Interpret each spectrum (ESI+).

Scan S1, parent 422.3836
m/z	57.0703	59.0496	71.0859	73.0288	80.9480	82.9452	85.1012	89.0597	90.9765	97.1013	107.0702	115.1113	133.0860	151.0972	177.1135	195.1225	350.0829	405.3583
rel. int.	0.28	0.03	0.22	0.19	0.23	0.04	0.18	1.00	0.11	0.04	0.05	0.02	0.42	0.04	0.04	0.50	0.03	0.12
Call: [M+NH4]+ of C23H48O5; a weak lead is 2-[2-[2-(2-pentadecoxyethoxy)ethoxy]ethoxy]ethanol, CCCCCCCCCCCCCCCOCCOCCOCCOCCO or something close to it. RT = 5.7 min.
Fragment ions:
57.0703 C4H9+
71.0859 C5H11+
73.0288 C3H5O2+
85.1012 C6H13+
107.0702 C4H11O3+
195.1225 C8H19O5+
405.3583 C23H49O5+
Structure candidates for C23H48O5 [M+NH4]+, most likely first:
2-[2-[2-(2-pentadecoxyethoxy)ethoxy]ethoxy]ethanol, CCCCCCCCCCCCCCCOCCOCCOCCOCCO 0.70
not listed 0.30

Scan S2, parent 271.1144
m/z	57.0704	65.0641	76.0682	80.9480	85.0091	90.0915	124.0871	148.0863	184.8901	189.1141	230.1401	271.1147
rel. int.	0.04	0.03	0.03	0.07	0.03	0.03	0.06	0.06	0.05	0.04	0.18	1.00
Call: Reads as inorganic or metal-containing ion. A better scan would help confirm this. RT = 5.7 min

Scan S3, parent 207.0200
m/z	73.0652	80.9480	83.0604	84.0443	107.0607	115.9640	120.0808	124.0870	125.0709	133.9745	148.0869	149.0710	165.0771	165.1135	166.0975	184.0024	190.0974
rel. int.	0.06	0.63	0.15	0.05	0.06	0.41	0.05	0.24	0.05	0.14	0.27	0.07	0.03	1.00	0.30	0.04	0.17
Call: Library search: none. No confident formula. RT = 5.7 min

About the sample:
Mass spectrometer: Q Exactive
Study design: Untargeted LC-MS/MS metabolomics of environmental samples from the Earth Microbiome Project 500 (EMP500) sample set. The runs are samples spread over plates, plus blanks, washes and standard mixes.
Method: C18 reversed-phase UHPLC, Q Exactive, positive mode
Run type: blank
Title: EMP 500 Metabolomics
